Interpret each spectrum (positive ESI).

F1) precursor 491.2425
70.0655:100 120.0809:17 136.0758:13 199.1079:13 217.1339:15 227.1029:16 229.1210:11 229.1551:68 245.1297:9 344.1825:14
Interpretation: Low-mass fragments fit 136.0758 C8H10NO+, 120.0809 C8H10N+, 70.0655 C4H8N+. RT 4.3 min.

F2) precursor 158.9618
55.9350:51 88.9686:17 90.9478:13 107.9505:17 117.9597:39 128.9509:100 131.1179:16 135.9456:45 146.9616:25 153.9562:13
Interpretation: Likely inorganic or metal-containing ion. RT 4.3 min.

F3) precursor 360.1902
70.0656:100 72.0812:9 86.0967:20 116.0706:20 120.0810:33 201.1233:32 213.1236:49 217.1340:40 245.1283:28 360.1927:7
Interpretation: Low-mass fragments fit 120.0810 C8H10N+, 86.0967 C5H12N+, 70.0656 C4H8N+. RT 4.3 min.

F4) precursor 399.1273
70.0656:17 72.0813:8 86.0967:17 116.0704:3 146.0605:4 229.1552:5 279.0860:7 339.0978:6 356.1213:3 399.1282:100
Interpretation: Neutral losses: HNCO to 356.1213. Fragment formulas: 86.0967 C5H12N+, 72.0813 C4H10N+, 70.0656 C4H8N+. [M+Na]+ of C17H20N4O6, probably Riboflavin, Cc1cc2nc3c(=O)[nH]c(=O)nc-3n(CC(O)C(O)C(O)CO)c2cc1C. Likely class: Pteridines and derivatives. RT 4.3 min.
Structure candidates for C17H20N4O6 [M+Na]+, most likely first: Riboflavin, Cc1cc2nc3c(=O)[nH]c(=O)nc-3n(CC(O)C(O)C(O)CO)c2cc1C, p=81% | not listed, p=19%

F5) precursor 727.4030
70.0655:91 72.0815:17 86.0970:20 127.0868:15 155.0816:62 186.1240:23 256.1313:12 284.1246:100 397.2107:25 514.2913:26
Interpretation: Peaks explained: 514.2913 C28H40N3O6+, 397.2107 C19H25N8O2+, 284.1246 C12H18N3O5+, 186.1240 C8H16N3O2+, 155.0816 C7H11N2O2+, 70.0655 C4H8N+. Tentative composition C32H55N8O11+. RT 4.5 min.

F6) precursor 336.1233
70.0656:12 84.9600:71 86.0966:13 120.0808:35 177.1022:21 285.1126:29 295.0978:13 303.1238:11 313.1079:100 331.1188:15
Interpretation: Low-mass fragments fit 120.0808 C8H10N+, 86.0966 C5H12N+, 70.0656 C4H8N+. RT 4.5 min.

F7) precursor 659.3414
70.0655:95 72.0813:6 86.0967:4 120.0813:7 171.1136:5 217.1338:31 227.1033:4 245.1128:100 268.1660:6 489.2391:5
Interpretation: Fragment formulas: 245.1128 C10H17N2O5+, 217.1338 C13H17N2O+, 120.0813 C8H10N+, 70.0655 C4H8N+. [M+H]+ of C32H46N6O9; a weak lead is CC(NC(=O)C(N)C(C)C)C(=O)N1CCCC1C(=O)NC(Cc1ccccc1)C(=O)N1CCCC1C(=O)NC(CCC(=O)O)C(=O)O or something close to it. RT 4.5 min.
Structure candidates for C32H46N6O9 [M+H]+, most likely first: CC(NC(=O)C(N)C(C)C)C(=O)N1CCCC1C(=O)NC(Cc1ccccc1)C(=O)N1CCCC1C(=O)NC(CCC(=O)O)C(=O)O, p=64% | not listed, p=36%

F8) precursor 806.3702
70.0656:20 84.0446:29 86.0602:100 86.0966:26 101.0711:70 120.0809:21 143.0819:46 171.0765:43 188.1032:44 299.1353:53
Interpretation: Low-mass fragments fit 143.0819 C6H11N2O2+, 101.0711 C4H9N2O+, 86.0602 C4H8NO+. RT 4.6 min.

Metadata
Sample origin: Bacteroides thetaiotaomicron
Acquired on: Q Exactive
Run details: medium: diluted BHI (5x) with added chemical compounds; extract: methanol-water (4:1); method: C18 reverse phase, positive mode, Q Exactive; time: 120 h; setting: anaerobic culture
Project: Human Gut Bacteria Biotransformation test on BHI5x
